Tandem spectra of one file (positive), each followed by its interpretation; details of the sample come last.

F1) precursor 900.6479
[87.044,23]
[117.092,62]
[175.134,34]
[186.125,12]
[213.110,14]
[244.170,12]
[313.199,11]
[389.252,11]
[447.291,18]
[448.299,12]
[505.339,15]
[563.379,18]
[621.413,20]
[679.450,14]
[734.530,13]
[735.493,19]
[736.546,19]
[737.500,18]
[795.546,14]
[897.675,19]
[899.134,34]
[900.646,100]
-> Small ions: 117.092 C6H13O2+, 87.044 C4H7O2+. No formula scored well. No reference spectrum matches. Elutes at 557 s.

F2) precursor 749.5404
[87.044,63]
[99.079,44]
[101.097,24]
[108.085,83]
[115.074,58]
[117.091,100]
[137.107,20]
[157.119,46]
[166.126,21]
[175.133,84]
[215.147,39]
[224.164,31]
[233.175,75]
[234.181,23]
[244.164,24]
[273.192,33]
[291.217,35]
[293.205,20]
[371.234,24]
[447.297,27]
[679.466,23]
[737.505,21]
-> Small ions: 137.107 C8H13N2+, 117.091 C6H13O2+, 87.044 C4H7O2+. No formula scored well. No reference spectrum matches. Elutes at 557 s.

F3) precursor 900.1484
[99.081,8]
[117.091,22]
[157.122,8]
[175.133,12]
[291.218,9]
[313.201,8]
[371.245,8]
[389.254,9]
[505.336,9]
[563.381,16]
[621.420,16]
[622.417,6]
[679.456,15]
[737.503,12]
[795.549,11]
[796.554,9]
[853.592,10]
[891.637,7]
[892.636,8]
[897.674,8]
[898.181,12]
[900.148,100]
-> Small ions: 99.081 C6H11O+. No formula scored well. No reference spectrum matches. Elutes at 558 s.

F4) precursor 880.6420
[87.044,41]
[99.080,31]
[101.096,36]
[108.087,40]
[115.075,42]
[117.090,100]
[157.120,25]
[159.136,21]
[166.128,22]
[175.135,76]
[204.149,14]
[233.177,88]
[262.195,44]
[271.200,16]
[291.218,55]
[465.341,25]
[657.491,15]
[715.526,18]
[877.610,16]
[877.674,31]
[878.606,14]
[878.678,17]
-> Small ions: 115.075 C6H11O2+, 101.096 C6H13O+, 99.080 C6H11O+, 87.044 C4H7O2+. No formula scored well. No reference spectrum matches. Elutes at 559 s.

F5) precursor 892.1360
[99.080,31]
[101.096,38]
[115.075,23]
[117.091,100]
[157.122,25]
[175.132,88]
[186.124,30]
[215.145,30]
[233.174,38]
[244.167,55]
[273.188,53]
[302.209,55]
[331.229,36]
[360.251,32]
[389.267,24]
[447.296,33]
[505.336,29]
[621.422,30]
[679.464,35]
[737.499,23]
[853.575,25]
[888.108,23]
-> Small ions: 117.091 C6H13O2+, 101.096 C6H13O+. No formula scored well. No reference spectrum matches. Elutes at 559 s.

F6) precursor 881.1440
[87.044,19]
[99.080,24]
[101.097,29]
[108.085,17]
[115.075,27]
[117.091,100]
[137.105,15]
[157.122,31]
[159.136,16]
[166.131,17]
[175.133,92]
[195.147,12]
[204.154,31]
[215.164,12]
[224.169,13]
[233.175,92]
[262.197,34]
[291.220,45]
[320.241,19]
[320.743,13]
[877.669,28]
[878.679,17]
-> Small ions: 115.075 C6H11O2+, 101.097 C6H13O+, 87.044 C4H7O2+. No formula scored well. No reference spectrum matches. Elutes at 560 s.

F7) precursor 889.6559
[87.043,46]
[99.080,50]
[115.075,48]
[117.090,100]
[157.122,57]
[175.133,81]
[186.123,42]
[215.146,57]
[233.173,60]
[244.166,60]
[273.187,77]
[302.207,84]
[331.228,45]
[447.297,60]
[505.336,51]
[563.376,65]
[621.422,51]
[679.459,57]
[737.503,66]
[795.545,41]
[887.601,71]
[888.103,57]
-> Small ions: 157.122 C9H17O2+, 87.043 C4H7O2+. No formula scored well. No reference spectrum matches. Elutes at 561 s.

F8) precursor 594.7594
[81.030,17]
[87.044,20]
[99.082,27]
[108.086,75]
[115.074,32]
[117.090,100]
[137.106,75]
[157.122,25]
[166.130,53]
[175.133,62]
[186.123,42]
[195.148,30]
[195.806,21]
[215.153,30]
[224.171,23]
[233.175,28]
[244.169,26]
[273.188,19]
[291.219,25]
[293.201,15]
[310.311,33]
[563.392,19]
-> Small ions: 157.122 C9H17O2+, 137.106 C8H13N2+, 87.044 C4H7O2+. No formula scored well. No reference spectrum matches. Elutes at 562 s.

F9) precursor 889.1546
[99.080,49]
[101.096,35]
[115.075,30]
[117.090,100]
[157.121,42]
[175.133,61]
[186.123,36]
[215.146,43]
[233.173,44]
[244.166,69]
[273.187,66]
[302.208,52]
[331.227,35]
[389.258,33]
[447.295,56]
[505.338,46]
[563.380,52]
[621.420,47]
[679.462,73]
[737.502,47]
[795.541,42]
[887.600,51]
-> Small ions: 115.075 C6H11O2+, 101.096 C6H13O+. No formula scored well. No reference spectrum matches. Elutes at 564 s.

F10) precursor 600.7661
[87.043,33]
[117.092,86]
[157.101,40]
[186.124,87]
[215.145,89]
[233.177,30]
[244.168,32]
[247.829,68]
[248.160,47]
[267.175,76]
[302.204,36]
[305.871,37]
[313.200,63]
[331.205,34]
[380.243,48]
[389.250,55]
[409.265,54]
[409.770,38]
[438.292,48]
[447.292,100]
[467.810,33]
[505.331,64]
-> Small ions: 157.101 C12H13+, 87.043 C4H7O2+. No formula scored well. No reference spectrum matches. Elutes at 565 s.

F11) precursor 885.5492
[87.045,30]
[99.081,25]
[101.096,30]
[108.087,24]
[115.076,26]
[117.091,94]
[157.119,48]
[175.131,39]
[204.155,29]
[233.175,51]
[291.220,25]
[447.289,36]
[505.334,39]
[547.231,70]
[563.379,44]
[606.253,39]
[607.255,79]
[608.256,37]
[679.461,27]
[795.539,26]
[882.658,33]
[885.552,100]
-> Ion C55H73N4O6+, likely [M+H]+ of C55H72N4O6; structure open. Likely class: Tetrapyrroles and derivatives. Elutes at 566 s.
Peak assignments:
885.552 = C55H73N4O6+ precursor
679.461 = C48H59N2O+
607.255 = C35H35N4O6+
563.379 = C30H51N4O6+
547.231 = C33H31N4O4+
505.334 = C34H41N4+
447.289 = C30H39O3+
291.220 = C18H29NO2+•
117.091 = C6H13O2+
115.076 = C6H11O2+
101.096 = C6H13O+
99.081 = C6H11O+
Chance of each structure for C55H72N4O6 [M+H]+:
C=CC1=C(C)C2=NC1=CC1=NC(=C(CC)C1=CO)C=c1[nH]c3c(c1C)C(=O)C(C(=O)OC)C=3C1=NC(=C2)C(C)C1CCC(=O)OCC=C(C)CCCC(C)CCCC(C)CCCC(C)C 0.16
C=CC1=C(C)C2=NC1=CC1=NC(=CC3=NC4=C(C5=NC(=C2)C(C)C5CCC(=O)OCC=C(C)CCCC(C)CCCC(C)CCCC(C)C)C(O)(C(=O)OC)C(=O)C4=C3C)C(CC)=C1C 0.07
C=CC1=C2C=C3N=C(C=c4[nH]c5c(c4C)C(=O)C(C(=O)OC)C=5C4=NC(=CC(=N2)C1=CO)C(C)C4CCC(=O)OCC=C(C)CCCC(C)CCCC(C)CCCC(C)C)C(CC)=C3C 0.03
something else 0.74

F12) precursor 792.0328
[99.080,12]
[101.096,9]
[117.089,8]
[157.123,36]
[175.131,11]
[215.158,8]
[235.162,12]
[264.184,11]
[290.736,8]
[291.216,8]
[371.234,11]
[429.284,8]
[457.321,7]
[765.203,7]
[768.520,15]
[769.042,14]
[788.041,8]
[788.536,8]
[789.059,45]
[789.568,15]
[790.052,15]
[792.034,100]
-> Small ions: 101.096 C6H13O+, 99.080 C6H11O+. No formula scored well. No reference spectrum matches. Elutes at 567 s.

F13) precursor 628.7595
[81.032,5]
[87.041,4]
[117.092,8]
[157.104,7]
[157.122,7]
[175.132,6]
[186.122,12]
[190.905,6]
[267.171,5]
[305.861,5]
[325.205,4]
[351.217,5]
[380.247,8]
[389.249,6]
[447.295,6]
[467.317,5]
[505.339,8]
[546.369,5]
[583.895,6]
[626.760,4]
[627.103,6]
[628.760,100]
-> Reads as inorganic or metal-containing ion. This scan alone may not settle the call. Elutes at 568 s.

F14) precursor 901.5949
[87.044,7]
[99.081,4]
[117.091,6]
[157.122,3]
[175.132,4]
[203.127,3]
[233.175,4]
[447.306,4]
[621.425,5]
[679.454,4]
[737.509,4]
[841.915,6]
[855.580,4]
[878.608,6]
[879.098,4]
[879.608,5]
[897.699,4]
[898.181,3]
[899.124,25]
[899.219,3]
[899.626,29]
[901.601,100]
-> Small ions: 117.091 C6H13O2+, 87.044 C4H7O2+. No formula scored well. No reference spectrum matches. Elutes at 569 s.

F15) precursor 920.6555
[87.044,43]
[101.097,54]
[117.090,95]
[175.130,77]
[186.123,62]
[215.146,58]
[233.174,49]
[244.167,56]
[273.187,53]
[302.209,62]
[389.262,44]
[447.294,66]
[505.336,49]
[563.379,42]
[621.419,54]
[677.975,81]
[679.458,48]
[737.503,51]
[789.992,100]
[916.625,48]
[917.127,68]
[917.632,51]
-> Small ions: 101.097 C6H13O+, 87.044 C4H7O2+. No formula scored well. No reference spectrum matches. Elutes at 571 s.

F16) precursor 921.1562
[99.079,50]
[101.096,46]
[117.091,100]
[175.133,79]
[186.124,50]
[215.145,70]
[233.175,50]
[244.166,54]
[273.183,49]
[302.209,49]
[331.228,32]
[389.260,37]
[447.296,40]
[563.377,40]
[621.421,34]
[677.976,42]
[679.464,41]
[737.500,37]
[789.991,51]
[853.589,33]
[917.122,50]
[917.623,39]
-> No formula scored well. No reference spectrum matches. Elutes at 572 s.

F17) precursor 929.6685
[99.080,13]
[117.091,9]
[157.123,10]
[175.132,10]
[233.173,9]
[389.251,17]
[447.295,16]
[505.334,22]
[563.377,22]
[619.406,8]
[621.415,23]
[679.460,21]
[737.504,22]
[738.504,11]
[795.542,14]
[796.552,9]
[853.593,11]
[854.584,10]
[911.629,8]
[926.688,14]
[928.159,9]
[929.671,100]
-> Small ions: 157.123 C9H17O2+, 117.091 C6H13O2+. No formula scored well. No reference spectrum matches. Elutes at 572 s.

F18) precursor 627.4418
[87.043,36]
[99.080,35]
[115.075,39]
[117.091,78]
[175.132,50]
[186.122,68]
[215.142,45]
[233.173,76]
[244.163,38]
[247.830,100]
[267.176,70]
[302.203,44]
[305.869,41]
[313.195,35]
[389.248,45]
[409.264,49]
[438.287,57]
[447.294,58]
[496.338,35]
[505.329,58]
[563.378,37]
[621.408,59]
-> Small ions: 117.091 C6H13O2+, 87.043 C4H7O2+. No formula scored well. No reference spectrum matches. Elutes at 572 s.

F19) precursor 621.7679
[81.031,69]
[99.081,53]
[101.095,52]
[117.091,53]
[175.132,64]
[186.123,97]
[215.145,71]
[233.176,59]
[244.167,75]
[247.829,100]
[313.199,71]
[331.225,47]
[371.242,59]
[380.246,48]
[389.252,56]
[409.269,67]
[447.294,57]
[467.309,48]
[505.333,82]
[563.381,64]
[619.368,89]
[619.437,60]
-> Small ions: 117.091 C6H13O2+, 99.081 C6H11O+. No formula scored well. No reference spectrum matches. Elutes at 574 s.

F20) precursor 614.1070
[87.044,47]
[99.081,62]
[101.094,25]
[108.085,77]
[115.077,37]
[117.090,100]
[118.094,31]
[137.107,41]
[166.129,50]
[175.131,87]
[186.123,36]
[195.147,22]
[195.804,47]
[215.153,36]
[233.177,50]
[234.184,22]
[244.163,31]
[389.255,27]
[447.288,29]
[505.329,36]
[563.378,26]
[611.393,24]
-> Small ions: 137.107 C8H13N2+, 87.044 C4H7O2+. No formula scored well. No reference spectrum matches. Elutes at 575 s.

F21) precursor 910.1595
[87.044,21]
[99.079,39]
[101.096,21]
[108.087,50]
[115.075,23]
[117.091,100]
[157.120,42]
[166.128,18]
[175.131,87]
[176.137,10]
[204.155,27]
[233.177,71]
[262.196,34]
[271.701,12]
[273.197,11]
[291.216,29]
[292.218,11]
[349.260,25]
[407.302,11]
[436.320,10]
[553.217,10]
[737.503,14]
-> Small ions: 87.044 C4H7O2+. No formula scored well. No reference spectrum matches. Elutes at 575 s.

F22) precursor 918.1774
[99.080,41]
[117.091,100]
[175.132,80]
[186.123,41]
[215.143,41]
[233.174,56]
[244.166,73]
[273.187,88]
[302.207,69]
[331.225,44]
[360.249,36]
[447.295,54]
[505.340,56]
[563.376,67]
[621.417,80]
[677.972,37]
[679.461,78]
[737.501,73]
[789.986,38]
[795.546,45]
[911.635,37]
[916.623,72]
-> Small ions: 117.091 C6H13O2+. No formula scored well. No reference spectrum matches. Elutes at 576 s.

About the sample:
Species: Homo sapiens
MS platform: maXis
Material: feces
Data set: Danone fermentation study
MassIVE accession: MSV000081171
